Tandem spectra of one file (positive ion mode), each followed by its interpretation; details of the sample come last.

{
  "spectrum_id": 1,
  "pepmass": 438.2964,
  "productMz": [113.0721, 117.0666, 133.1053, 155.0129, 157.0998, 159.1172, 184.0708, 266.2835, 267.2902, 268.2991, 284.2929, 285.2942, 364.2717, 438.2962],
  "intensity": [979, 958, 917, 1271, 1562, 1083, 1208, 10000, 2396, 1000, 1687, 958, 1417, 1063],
  "ion": ["", "", "", "", "", "C12H15+", "", "C18H36N+ (loss of C3H9O6P)", "", "C18H38N+ (loss of C3H7O6P)", "", "", "", "C21H45NO6P+ (precursor)"]
}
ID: A weak lead: LPE O-16:1, C21H44NO6P, [M+H]+. A better scan would help confirm this. Retention time: 225 s.

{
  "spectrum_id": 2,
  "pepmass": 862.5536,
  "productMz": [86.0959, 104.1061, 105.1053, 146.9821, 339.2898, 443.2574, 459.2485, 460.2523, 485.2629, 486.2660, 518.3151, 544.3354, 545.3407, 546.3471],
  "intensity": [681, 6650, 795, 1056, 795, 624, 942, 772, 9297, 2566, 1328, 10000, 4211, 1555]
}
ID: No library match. Formula: undetermined. Fragments with one fitting formula: 104.1061 C5H14NO+, 86.0959 C5H12N+. Often a marker: 104.1061 (choline); isomers are possible. Retention time: 227 s.

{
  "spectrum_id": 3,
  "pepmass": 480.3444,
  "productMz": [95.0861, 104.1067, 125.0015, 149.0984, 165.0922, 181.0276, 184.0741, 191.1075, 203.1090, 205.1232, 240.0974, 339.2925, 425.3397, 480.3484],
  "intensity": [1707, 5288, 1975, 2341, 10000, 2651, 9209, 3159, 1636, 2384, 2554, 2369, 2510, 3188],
  "ion": ["C7H11+", "C5H14NO+", "", "", "C10H13O2+", "", "C5H15NO4P+", "C12H15O2+", "", "C13H17O2+", "", "C21H39O3+ (loss of C3H12NO3P)", "C22H50O5P+ (loss of C2HNO)", "C24H51NO6P+ (precursor)"]
}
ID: Ion C24H51NO6P+, likely [M+H]+ of C24H50NO6P; structure open. Retention time: 233 s.

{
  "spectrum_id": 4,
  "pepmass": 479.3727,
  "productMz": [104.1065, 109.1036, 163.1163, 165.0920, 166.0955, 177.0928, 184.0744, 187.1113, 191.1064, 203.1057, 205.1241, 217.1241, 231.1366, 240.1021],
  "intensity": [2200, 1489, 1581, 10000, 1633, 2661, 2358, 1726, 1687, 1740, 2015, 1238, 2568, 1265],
  "ion": ["", "", "", "C10H13O2+", "", "C11H13O2+", "C9H12O4+•", "C13H15O+", "C12H15O2+", "C13H15O2+", "C13H17O2+", "C14H17O2+", "C15H19O2+", ""]
}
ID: Ion C29H51O5+, likely [M+H]+ of C29H50O5; structure open. Likely class: Prenol lipids. Retention time: 236 s.
Candidates for C29H50O5 [M+H]+, with the chance of each: Cc1c(C)c2c(c(C)c1O)CCC(C)(CCCC(C)CCCC(C)(O)CCC(O)C(C)(C)O)O2: 29% | Cc1c(C)c2c(c(C)c1O)CCC(C)(CCCC(CO)CCCC(CO)CCCC(C)CO)O2: 9% | CCC(O)C(O)CCC(C)(O)CCCC(C)CCCC1(C)CCc2c(C)c(O)c(C)c(C)c2O1: 8% | not listed: 54%

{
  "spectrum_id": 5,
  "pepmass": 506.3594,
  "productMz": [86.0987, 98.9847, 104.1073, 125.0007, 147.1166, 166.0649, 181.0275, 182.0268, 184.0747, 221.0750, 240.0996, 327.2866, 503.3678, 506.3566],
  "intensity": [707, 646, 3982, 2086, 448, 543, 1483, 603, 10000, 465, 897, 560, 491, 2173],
  "ion": ["", "H4O4P+", "C5H14NO+", "C2H6O4P+", "C11H15+", "C12H8N+", "", "", "", "", "C8H19NO5P+", "", "", "C26H53NO6P+ (precursor)"]
}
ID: Likely the lipid LPC O-18:2 (C26H52NO6P, [M+H]+). Retention time: 240 s.

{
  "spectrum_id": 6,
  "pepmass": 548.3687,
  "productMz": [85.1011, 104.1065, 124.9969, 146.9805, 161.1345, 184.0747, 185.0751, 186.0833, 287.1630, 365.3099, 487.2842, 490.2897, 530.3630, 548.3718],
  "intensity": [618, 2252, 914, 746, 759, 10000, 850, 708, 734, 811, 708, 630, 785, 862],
  "ion": ["C6H13+", "C5H14NO+", "", "", "", "", "", "", "", "", "", "", "C28H53NO6P+ (loss of H2O)", "C28H55NO7P+ (precursor)"]
}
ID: Likely the lipid LPC 20:2 (C28H54NO7P, [M+H]+). Retention time: 245 s.

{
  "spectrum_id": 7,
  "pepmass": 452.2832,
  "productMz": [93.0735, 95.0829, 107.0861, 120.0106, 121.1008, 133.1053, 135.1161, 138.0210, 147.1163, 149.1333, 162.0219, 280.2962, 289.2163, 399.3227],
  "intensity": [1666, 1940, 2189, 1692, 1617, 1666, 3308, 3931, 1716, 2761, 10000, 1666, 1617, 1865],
  "ion": ["", "", "C8H11+", "C3H6NO2S+", "C9H13+", "C7H17S+", "C10H15+", "C3H8NO3S+", "C11H15+", "C11H17+", "C5H8NO3S+", "", "C19H29O2+ (loss of C6H13NO2S)", ""]
}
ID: Best ion formula, uncertain: C25H42NO4S+. A better scan would help confirm this. Retention time: 246 s.

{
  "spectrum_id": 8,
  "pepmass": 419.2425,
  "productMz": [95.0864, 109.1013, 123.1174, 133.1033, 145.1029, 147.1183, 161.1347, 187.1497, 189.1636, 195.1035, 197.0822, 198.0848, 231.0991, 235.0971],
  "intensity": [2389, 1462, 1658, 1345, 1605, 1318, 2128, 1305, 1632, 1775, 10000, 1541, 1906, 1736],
  "ion": ["C7H11+", "C8H13+", "C9H15+", "", "", "C11H15+", "", "C14H19+", "C14H21+", "C11H15O3+", "C10H13O4+", "", "", "C13H15O4+ (loss of C11H20O2)"]
}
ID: Best ion formula, uncertain: C24H35O6+. Retention time: 247 s.

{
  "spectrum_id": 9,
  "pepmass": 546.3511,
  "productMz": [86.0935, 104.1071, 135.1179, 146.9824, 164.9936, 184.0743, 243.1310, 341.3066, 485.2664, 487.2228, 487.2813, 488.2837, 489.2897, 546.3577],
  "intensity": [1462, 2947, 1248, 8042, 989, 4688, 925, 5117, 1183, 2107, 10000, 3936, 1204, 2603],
  "ion": ["", "C5H14NO+", "C10H15+", "C2H5NaO4P+", "C2H7NaO5P+", "", "", "C21H41O3+", "", "", "C23H45NaO7P+ (loss of C3H9N)", "", "", "C26H54NNaO7P+ (precursor)"]
}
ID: Likely the lipid LPC 18:0 or its isomer PC O-18:0 (C26H54NO7P, [M+Na]+). Retention time: 249 s.

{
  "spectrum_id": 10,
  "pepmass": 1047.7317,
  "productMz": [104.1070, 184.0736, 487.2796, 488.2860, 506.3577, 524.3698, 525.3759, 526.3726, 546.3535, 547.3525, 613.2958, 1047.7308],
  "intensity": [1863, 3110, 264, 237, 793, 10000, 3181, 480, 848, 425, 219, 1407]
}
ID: Composition C52H109N2O14P2+; not identified further. Some main peaks are unassigned, so the spectrum may be mixed. Retention time: 257 s.

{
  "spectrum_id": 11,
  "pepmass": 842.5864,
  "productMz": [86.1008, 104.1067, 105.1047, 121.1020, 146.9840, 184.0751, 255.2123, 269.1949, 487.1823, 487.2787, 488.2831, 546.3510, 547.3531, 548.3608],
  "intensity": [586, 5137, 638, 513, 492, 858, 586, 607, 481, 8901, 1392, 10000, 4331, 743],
  "ion": ["", "C5H14NO+", "", "C9H13+", "C4H4O4P+", "", "C19H27+", "", "", "", "", "", "", ""]
}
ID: Best ion formula, uncertain: C46H85NO10P+. A better scan would help confirm this. Retention time: 261 s.

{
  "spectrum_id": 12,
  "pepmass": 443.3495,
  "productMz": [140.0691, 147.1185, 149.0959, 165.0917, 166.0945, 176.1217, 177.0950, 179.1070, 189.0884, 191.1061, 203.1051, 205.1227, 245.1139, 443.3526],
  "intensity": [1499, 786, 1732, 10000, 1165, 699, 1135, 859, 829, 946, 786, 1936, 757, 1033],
  "ion": ["", "", "C10H13O+", "C10H13O2+", "", "", "", "C11H15O2+", "", "C12H15O2+", "", "C13H17O2+", "", "C29H47O3+ (precursor)"]
}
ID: Best ion formula, uncertain: C29H47O3+. Retention time: 275 s.

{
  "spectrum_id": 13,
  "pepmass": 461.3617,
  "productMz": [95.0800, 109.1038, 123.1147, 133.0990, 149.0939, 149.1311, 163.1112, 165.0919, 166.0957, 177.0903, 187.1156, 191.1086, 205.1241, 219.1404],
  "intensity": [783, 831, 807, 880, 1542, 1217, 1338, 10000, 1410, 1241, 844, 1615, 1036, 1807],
  "ion": ["", "", "", "", "", "", "C11H15O+", "C10H13O2+", "", "C11H13O2+", "", "C12H15O2+", "C13H17O2+", ""]
}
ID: Best ion formula, uncertain: C29H49O4+. Likely class: Prenol lipids. Retention time: 276 s.
Candidates for C29H48O4 [M+H]+, with the chance of each: 13'-carboxy-alpha-tocopherol, Cc1c(C)c2c(c(C)c1O)CCC(C)(CCCC(C)CCCC(C)CCCC(C)C(=O)O)O2: 39% | not listed: 61%

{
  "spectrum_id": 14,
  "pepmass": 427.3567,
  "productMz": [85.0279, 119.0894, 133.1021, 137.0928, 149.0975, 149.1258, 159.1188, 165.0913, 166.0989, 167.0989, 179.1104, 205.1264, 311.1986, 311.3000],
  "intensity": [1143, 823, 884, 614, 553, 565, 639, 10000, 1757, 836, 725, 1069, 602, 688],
  "ion": ["C4H5O2+", "", "C10H13+", "", "C10H13O+", "", "", "C10H13O2+", "C10H14O2+•", "", "", "", "", ""]
}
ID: Ion C29H47O2+, likely [M+H]+ of C29H46O2; structure open. Likely class: Prenol lipids. Retention time: 277 s.
Candidates for C29H46O2 [M+H]+, with the chance of each: Cc1c(C)c2c(c(C)c1O)CCC(C)(CCCC(C)CC=CC(C)C=CCC(C)C)O2: 7% | CC(C)=CCCC(C)=CCCC(C)CCCC1(C)CCc2c(C)c(O)c(C)c(C)c2O1: 4% | not listed: 89%

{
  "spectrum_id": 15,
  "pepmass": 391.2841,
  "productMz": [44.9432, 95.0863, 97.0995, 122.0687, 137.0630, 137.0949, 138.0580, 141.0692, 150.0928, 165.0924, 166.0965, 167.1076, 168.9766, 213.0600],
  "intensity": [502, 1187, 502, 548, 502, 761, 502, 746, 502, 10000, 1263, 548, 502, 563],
  "ion": ["", "C7H11+", "", "", "", "", "", "C11H9+", "", "C10H13O2+", "", "C10H15O2+", "", ""]
}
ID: Ion C24H39O4+, likely [M+H]+ of C24H38O4; structure open. Likely class: Benzopyrans. Retention time: 278 s.
Candidates for C24H38O4 [M+H]+, with the chance of each: 9'-Carboxy-alpha-chromanol, Cc1c(C)c2c(c(C)c1O)CCC(C)(CCCC(C)CCCC(C)C(=O)O)O2: 40% | not listed: 60%

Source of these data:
Organism or sample type: Mus musculus
Instrument: impact
Study design: Fecal metabolomics of ApoE knockout mice kept under normal oxygen or hypoxia, with some animals also given antibiotics. The design tests how hypoxia and antibiotic treatment change the fecal metabolome.
Genotype: ApoE knockout
Material: feces
Project: ApoE-Knockout Mice Hypoxia Antibiotics
Accession: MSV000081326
